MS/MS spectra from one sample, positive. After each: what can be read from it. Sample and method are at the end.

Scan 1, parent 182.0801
strong (30-100%):
136.074 [C8H10NO+ loss of CH2O2] 147.042 [C9H7O2+ loss of H2O + NH3] 165.052 [C9H9O3+ loss of NH3] 182.080 [C9H12NO3+ (precursor)]
medium (5-30%):
76.034 91.031 96.042 102.050 110.979 119.050 123.045 [C7H7O2+ loss of C2H5NO] 124.028 125.015 130.963 132.045 [C8H6NO+ loss of CH6O2] 141.951 148.016 150.040 150.060 151.013 155.016 158.969 171.022
weak (0-5%):
123.028 165.007
-> Ion C9H12NO3+, likely [M+H]+ of C9H11NO3; structure open. This scan alone may not settle the call. Observed at 19 s.
Chance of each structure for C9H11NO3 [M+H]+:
- Tyrosine, NC(Cc1ccc(O)cc1)C(=O)O 0.23
- 2-[(2-hydroxyphenyl)methylamino]acetic acid, O=C(O)CNCc1ccccc1O 0.05
- not listed 0.72

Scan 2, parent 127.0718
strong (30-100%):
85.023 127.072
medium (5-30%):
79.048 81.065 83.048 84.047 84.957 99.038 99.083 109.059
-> Best ion formula, uncertain: C5H12NaO2+. This scan alone may not settle the call. Observed at 46 s.

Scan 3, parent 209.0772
strong (30-100%):
149.057 [C7H10NaO2+ loss of C2H4O2] 209.078 [C9H14NaO4+ (precursor)]
medium (5-30%):
157.051 179.057 185.069
weak (0-5%):
97.010 103.992 105.030 [C5H6NaO+ loss of C4H8O3] 148.107 165.124 173.041 177.058 179.032 [C7H8NaO4+ loss of C2H6] 183.012 187.075 189.056 191.076 191.103 203.943 205.137
-> Best ion formula, uncertain: C9H14NaO4+. This scan alone may not settle the call. Observed at 64 s.

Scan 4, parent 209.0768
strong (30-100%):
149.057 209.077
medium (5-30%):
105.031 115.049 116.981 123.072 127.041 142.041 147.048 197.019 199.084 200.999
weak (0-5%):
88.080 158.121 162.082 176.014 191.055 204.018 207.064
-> Best ion formula, uncertain: C9H14NaO4+. This scan alone may not settle the call. Observed at 64 s.

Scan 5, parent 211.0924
strong (30-100%):
149.057 [C7H10NaO2+ loss of C2H6O2] 211.090
medium (5-30%):
105.029 125.057 [C5H10NaO2+ loss of C4H6O2] 126.051 128.007 150.063 153.096 166.085 167.025 167.072 186.994 188.114 193.097 194.075 194.986 195.067 203.049
weak (0-5%):
84.951 97.988 106.047 106.063 133.047 134.056 138.052 143.992 145.029 169.033
-> Best ion formula, uncertain: C9H16NaO4+. This scan alone may not settle the call. Observed at 26 s.

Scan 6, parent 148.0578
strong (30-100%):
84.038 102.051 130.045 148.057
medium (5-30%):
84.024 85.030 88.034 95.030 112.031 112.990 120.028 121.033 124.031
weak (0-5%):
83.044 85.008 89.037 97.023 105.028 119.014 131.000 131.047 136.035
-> Best ion formula, uncertain: C3H11NNaO4+. This ion alone may not settle the call. Observed at 17 s.

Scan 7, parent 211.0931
strong (30-100%):
105.031 [C5H6NaO+ loss of C4H10O3] 149.056 [C7H10NaO2+ loss of C2H6O2]
medium (5-30%):
83.013 [C4H3O2+ loss of C5H13NaO2] 87.040 115.020 125.977 126.046 127.047 133.014 146.011 146.038 147.062 148.037 149.178 149.969 150.055 151.032 151.071 [C7H12NaO2+ loss of C2H4O2] 167.048 167.064 177.064 186.969 188.981 190.053 191.053 194.079 195.072 211.093 [C9H16NaO4+ (precursor)]
-> Best ion formula, uncertain: C9H16NaO4+. This scan alone may not settle the call. Observed at 26 s.

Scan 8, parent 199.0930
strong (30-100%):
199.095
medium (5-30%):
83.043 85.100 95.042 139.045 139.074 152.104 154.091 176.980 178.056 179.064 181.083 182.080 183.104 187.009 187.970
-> Composition C8H16NaO4+; not identified further. This ion alone may not settle the call. Observed at 61 s.

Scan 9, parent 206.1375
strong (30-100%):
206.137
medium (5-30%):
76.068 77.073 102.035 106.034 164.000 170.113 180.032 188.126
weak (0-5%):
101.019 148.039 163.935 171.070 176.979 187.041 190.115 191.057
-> Composition C9H20NO4+; not identified further. This scan alone may not settle the call. Observed at 48 s.

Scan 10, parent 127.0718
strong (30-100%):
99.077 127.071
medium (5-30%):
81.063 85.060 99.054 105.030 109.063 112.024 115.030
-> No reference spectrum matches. No confident formula. Mass differences fit CO to 99.077, C2H2O to 85.060. Observed at 60 s.

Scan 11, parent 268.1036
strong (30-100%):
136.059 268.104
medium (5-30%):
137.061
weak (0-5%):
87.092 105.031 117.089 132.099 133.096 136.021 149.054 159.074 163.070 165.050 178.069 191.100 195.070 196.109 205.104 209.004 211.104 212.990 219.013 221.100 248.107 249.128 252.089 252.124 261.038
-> [M+H]+ of C10H13N5O4; a weak lead is Adenosine, Nc1ncnc2c1ncn2C1OC(CO)C(O)C1O or something close to it. Observed at 24 s.
Chance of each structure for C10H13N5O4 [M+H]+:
- Adenosine, Nc1ncnc2c1ncn2C1OC(CO)C(O)C1O 0.29
- not listed 0.71

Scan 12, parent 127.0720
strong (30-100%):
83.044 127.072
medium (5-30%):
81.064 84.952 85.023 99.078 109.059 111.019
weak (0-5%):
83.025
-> Best ion formula, uncertain: C5H12NaO2+. This scan alone may not settle the call. Observed at 45 s.

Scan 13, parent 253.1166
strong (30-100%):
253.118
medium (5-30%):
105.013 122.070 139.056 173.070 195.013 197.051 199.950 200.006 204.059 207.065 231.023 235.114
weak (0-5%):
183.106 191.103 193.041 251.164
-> Best ion formula, uncertain: C12H17N2O4+. This scan alone may not settle the call. Observed at 43 s.

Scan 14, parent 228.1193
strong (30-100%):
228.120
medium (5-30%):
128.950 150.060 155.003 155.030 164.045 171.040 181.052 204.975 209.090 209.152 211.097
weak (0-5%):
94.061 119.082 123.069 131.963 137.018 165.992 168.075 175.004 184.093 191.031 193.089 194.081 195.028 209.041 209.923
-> Best ion formula, uncertain: C9H19NNaO4+. This ion alone may not settle the call. Observed at 48 s.

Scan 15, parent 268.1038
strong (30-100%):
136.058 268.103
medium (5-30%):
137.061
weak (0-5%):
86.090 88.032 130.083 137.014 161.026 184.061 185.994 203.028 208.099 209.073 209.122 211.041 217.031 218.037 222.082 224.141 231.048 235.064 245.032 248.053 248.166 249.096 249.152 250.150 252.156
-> Best ion formula, uncertain: C10H14N5O4+. Observed at 25 s.
Chance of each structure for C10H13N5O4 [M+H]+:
- Adenosine, Nc1ncnc2c1ncn2C1OC(CO)C(O)C1O 0.26
- not listed 0.74

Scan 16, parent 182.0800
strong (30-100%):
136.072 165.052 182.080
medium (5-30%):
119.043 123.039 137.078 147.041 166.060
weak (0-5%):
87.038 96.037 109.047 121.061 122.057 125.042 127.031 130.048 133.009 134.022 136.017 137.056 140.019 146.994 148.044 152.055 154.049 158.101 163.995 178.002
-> Composition C9H12NO3+; not identified further. This scan alone may not settle the call. Observed at 20 s.

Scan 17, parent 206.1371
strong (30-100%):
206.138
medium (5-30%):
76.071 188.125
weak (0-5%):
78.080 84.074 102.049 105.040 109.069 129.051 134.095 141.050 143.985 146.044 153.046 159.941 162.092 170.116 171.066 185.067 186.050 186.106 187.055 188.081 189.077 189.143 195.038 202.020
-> Best ion formula, uncertain: C9H20NO4+. Observed at 49 s.

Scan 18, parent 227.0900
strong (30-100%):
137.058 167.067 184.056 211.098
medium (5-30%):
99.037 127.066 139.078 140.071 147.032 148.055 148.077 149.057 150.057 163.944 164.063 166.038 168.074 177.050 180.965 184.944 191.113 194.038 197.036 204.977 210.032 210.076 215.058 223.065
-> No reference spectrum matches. No confident formula. Mass differences fit HCl to 191.113, C2H4O2 to 167.067. Observed at 26 s.

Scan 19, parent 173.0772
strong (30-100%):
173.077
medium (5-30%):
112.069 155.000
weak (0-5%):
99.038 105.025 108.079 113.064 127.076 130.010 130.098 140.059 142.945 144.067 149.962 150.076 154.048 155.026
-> Best ion formula, uncertain: C6H14NaO4+. This ion alone may not settle the call. Observed at 30 s.

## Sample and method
Species: Homo sapiens
Instrument: maXis
Run details: material: skin; clinical group: healthy
Project: DrugMetabolism
Repository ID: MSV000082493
